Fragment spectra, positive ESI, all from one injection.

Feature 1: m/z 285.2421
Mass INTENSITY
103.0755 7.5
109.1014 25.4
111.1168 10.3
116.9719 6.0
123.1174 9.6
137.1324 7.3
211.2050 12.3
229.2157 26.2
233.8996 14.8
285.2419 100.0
Small ions: 137.1324 C10H17+, 123.1174 C9H15+, 111.1168 C8H15+, 109.1014 C8H13+, 103.0755 C5H11O2+. Elutes at 508 s.

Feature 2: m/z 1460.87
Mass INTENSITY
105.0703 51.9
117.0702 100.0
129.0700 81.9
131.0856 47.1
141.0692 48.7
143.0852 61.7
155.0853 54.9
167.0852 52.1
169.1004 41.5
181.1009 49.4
Small ions: 169.1004 C13H13+, 155.0853 C12H11+, 143.0852 C11H11+, 141.0692 C11H9+, 131.0856 C10H11+, 129.0700 C10H9+, 117.0702 C9H9+, 105.0703 C8H9+. Elutes at 469 s.

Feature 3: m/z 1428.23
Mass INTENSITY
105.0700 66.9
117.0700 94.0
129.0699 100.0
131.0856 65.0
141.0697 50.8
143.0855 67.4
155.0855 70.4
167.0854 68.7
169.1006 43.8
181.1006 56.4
Small ions: 169.1006 C13H13+, 155.0855 C12H11+, 143.0855 C11H11+, 141.0697 C11H9+, 131.0856 C10H11+, 129.0699 C10H9+, 117.0700 C9H9+, 105.0700 C8H9+. Elutes at 471 s.

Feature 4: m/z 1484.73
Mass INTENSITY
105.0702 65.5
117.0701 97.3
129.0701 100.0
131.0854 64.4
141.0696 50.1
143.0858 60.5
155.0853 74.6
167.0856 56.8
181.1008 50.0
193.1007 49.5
Small ions: 155.0853 C12H11+, 143.0858 C11H11+, 141.0696 C11H9+, 131.0854 C10H11+, 129.0701 C10H9+, 117.0701 C9H9+, 105.0702 C8H9+. Elutes at 468 s.

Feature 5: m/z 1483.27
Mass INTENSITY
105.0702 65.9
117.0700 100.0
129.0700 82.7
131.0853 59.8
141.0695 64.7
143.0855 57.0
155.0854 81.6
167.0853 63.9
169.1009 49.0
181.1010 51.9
Small ions: 169.1009 C13H13+, 155.0854 C12H11+, 143.0855 C11H11+, 141.0695 C11H9+, 131.0853 C10H11+, 129.0700 C10H9+, 117.0700 C9H9+, 105.0702 C8H9+. Elutes at 471 s.

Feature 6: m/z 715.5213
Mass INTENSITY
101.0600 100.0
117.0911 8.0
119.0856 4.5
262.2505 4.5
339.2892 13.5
Small ions: 117.0911 C6H13O2+, 101.0600 C5H9O2+. Elutes at 462 s.

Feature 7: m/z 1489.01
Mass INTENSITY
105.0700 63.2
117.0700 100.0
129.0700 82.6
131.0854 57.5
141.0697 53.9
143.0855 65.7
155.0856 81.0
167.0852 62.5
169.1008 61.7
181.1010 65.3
Small ions: 169.1008 C13H13+, 155.0856 C12H11+, 143.0855 C11H11+, 141.0697 C11H9+, 131.0854 C10H11+, 129.0700 C10H9+, 117.0700 C9H9+, 105.0700 C8H9+. Elutes at 459 s.

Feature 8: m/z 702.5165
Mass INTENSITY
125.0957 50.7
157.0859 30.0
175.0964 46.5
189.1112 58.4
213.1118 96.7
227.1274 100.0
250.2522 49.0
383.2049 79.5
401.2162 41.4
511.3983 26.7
Small ions: 157.0859 C8H13O3+. Elutes at 469 s.

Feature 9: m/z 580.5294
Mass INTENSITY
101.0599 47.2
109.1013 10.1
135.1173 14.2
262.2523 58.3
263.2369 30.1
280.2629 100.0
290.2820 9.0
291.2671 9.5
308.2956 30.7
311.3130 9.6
Small ions: 135.1173 C10H15+, 109.1013 C8H13+, 101.0599 C5H9O2+. Elutes at 498 s.

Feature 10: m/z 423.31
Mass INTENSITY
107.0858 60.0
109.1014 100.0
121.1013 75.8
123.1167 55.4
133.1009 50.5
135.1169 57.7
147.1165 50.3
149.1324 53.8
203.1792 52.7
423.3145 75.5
Small ions: 149.1324 C11H17+, 147.1165 C11H15+, 135.1169 C10H15+, 133.1009 C10H13+, 123.1167 C9H15+, 109.1014 C8H13+, 107.0858 C8H11+. Elutes at 451 s.

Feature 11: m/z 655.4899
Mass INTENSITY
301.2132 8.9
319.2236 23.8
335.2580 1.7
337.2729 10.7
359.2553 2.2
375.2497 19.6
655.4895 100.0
Not annotated. Elutes at 491 s.

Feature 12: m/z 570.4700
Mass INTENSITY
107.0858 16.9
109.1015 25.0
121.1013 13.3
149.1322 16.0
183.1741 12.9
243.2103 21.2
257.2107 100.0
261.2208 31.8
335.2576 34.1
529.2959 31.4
Small ions: 149.1322 C11H17+, 109.1015 C8H13+, 107.0858 C8H11+. Elutes at 466 s.

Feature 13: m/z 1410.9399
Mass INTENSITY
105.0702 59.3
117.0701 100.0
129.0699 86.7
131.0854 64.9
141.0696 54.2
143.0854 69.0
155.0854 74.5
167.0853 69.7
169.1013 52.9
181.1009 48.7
Small ions: 169.1013 C13H13+, 155.0854 C12H11+, 143.0854 C11H11+, 141.0696 C11H9+, 131.0854 C10H11+, 129.0699 C10H9+, 117.0701 C9H9+, 105.0702 C8H9+. Elutes at 461 s.

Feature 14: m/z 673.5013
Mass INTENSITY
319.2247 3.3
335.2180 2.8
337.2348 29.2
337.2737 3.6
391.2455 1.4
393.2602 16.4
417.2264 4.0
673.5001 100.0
Not annotated. Elutes at 477 s.

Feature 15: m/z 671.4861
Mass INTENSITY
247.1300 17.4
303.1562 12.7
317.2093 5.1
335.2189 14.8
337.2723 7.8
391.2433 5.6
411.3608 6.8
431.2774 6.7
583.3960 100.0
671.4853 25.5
Unassigned. Elutes at 488 s.

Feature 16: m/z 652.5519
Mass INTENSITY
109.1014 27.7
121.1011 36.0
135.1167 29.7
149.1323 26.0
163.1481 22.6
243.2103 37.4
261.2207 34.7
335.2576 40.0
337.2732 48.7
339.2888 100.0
Small ions: 163.1481 C12H19+, 149.1323 C11H17+, 135.1167 C10H15+, 109.1014 C8H13+. Elutes at 502 s.

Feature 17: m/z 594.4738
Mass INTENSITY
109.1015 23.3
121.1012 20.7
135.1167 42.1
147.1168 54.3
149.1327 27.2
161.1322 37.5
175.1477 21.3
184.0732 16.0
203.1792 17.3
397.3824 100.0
Small ions: 161.1322 C12H17+, 149.1327 C11H17+, 147.1168 C11H15+, 135.1167 C10H15+, 109.1015 C8H13+. Elutes at 453 s.

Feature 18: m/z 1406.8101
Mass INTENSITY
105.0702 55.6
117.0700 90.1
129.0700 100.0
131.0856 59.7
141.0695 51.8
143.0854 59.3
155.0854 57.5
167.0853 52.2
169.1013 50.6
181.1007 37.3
Small ions: 169.1013 C13H13+, 155.0854 C12H11+, 143.0854 C11H11+, 141.0695 C11H9+, 131.0856 C10H11+, 129.0700 C10H9+, 117.0700 C9H9+, 105.0702 C8H9+. Elutes at 468 s.

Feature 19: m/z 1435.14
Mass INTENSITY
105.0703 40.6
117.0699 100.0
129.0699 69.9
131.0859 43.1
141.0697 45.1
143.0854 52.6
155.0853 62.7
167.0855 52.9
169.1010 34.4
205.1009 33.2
Small ions: 169.1010 C13H13+, 155.0853 C12H11+, 143.0854 C11H11+, 141.0697 C11H9+, 131.0859 C10H11+, 129.0699 C10H9+, 117.0699 C9H9+, 105.0703 C8H9+. Elutes at 472 s.

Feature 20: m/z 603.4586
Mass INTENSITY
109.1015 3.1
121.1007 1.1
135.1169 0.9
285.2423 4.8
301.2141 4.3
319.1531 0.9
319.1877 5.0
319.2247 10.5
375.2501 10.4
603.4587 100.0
Small ions: 135.1169 C10H15+, 109.1015 C8H13+. Elutes at 485 s.

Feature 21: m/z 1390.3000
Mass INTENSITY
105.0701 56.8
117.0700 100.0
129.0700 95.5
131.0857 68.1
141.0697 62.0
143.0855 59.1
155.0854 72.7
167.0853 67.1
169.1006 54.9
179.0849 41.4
Small ions: 169.1006 C13H13+, 155.0854 C12H11+, 143.0855 C11H11+, 141.0697 C11H9+, 131.0857 C10H11+, 129.0700 C10H9+, 117.0700 C9H9+, 105.0701 C8H9+. Elutes at 460 s.

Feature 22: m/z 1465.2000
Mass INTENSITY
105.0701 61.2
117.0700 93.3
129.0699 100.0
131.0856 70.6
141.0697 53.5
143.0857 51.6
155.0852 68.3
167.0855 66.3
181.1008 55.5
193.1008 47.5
Small ions: 155.0852 C12H11+, 143.0857 C11H11+, 141.0697 C11H9+, 131.0856 C10H11+, 129.0699 C10H9+, 117.0700 C9H9+, 105.0701 C8H9+. Elutes at 468 s.

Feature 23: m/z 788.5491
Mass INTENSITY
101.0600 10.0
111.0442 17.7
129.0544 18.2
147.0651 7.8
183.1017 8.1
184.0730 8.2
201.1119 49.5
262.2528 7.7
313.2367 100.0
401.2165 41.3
Small ions: 111.0442 C6H7O2+, 101.0600 C5H9O2+. Elutes at 482 s.

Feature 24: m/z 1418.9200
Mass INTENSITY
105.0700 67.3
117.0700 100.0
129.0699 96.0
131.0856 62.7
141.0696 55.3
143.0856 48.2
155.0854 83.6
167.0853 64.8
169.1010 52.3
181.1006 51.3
Small ions: 169.1010 C13H13+, 155.0854 C12H11+, 143.0856 C11H11+, 141.0696 C11H9+, 131.0856 C10H11+, 129.0699 C10H9+, 117.0700 C9H9+, 105.0700 C8H9+. Elutes at 472 s.

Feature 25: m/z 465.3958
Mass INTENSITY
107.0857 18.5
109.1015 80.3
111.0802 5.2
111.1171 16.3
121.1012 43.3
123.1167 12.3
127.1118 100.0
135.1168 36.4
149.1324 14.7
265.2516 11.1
Small ions: 149.1324 C11H17+, 135.1168 C10H15+, 127.1118 C8H15O+, 123.1167 C9H15+, 111.1171 C8H15+, 109.1015 C8H13+, 107.0857 C8H11+. Elutes at 491 s.

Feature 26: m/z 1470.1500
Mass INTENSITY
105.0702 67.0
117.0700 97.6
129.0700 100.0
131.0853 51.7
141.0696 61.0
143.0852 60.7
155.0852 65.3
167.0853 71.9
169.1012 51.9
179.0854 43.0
Small ions: 169.1012 C13H13+, 155.0852 C12H11+, 143.0852 C11H11+, 141.0696 C11H9+, 131.0853 C10H11+, 129.0700 C10H9+, 117.0700 C9H9+, 105.0702 C8H9+. Elutes at 470 s.

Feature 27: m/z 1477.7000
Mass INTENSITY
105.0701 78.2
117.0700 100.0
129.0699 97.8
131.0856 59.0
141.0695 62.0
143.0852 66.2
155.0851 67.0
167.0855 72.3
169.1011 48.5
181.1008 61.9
Small ions: 169.1011 C13H13+, 155.0851 C12H11+, 143.0852 C11H11+, 141.0695 C11H9+, 131.0856 C10H11+, 129.0699 C10H9+, 117.0700 C9H9+, 105.0701 C8H9+. Elutes at 460 s.

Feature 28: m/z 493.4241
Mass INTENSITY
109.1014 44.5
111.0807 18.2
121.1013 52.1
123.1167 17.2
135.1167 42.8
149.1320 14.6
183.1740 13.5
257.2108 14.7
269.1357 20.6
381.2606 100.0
Small ions: 149.1320 C11H17+, 135.1167 C10H15+, 123.1167 C9H15+, 111.0807 C7H11O+, 109.1014 C8H13+. Elutes at 509 s.

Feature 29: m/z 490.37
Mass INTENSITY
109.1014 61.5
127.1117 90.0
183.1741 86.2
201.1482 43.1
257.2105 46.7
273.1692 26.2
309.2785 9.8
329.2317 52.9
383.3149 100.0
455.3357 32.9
Small ions: 127.1117 C8H15O+, 109.1014 C8H13+. Elutes at 451 s.

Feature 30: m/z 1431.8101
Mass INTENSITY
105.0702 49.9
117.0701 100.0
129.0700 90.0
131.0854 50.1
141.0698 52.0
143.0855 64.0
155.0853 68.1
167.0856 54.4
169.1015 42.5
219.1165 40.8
Small ions: 169.1015 C13H13+, 155.0853 C12H11+, 143.0855 C11H11+, 141.0698 C11H9+, 131.0854 C10H11+, 129.0700 C10H9+, 117.0701 C9H9+, 105.0702 C8H9+. Elutes at 468 s.

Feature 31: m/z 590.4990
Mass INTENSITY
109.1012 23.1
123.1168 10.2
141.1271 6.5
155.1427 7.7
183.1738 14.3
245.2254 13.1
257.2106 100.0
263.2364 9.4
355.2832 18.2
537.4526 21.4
Small ions: 123.1168 C9H15+, 109.1012 C8H13+. Elutes at 457 s.

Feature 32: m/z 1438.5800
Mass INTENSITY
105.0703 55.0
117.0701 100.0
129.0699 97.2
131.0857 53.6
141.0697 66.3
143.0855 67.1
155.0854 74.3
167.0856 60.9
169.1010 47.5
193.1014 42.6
Small ions: 169.1010 C13H13+, 155.0854 C12H11+, 143.0855 C11H11+, 141.0697 C11H9+, 131.0857 C10H11+, 129.0699 C10H9+, 117.0701 C9H9+, 105.0703 C8H9+. Elutes at 470 s.

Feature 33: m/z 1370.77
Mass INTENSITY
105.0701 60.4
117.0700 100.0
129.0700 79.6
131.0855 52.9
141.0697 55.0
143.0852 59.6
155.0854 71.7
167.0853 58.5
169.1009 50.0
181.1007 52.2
Small ions: 169.1009 C13H13+, 155.0854 C12H11+, 143.0852 C11H11+, 141.0697 C11H9+, 131.0855 C10H11+, 129.0700 C10H9+, 117.0700 C9H9+, 105.0701 C8H9+. Elutes at 460 s.

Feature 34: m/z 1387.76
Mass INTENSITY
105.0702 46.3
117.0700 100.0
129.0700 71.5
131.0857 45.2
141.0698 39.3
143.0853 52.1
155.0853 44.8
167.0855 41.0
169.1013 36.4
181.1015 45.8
Small ions: 169.1013 C13H13+, 155.0853 C12H11+, 143.0853 C11H11+, 141.0698 C11H9+, 131.0857 C10H11+, 129.0700 C10H9+, 117.0700 C9H9+, 105.0702 C8H9+. Elutes at 470 s.

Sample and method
The study covers: Homo sapiens, Felis catus
Mass spectrometer: qExactive
Study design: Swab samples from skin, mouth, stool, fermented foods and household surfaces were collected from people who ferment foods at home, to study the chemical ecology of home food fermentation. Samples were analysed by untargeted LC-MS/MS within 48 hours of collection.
Sample metadata: method: C18 reversed phase, positive mode, QExactive, data-dependent MS/MS; extract: 70% methanol swab extract
Project: Fermentation Festival Samples GNPS
